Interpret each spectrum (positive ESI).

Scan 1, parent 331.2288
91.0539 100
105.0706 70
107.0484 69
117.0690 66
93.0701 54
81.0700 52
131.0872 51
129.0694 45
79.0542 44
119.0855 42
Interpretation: Formula candidates: C18H35O3S+ (score 0.11, explains 75%). Small ions: 129.0694 C10H9+, 119.0855 C9H11+, 117.0690 C9H9+, 105.0706 C8H9+, 93.0701 C7H9+, 91.0539 C7H7+, 81.0700 C6H9+, 79.0542 C6H7+. Commonly read as 91.0539 (benzyl or tropylium), though other structures fit. RT = 9.2 min

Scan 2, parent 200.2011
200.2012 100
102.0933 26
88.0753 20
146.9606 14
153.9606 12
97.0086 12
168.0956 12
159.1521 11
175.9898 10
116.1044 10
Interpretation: Best ion formula, uncertain: C12H26NO+. RT = 9.3 min

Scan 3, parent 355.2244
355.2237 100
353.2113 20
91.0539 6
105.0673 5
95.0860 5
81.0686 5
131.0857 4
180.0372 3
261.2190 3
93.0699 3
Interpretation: Small ions: 131.0857 C10H11+, 95.0860 C7H11+, 93.0699 C7H9+, 91.0539 C7H7+. Commonly read as 91.0539 (benzyl or tropylium), though other structures fit. RT = 9.3 min

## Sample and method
Organism or sample type: Dictyotales
Acquired on: UHPLC-ESI-MS qTof
Preparation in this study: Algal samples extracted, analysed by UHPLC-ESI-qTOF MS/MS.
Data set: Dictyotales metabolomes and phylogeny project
Keywords: Dictyotales, Biogeography, Chemotaxonomy, Phylogeny
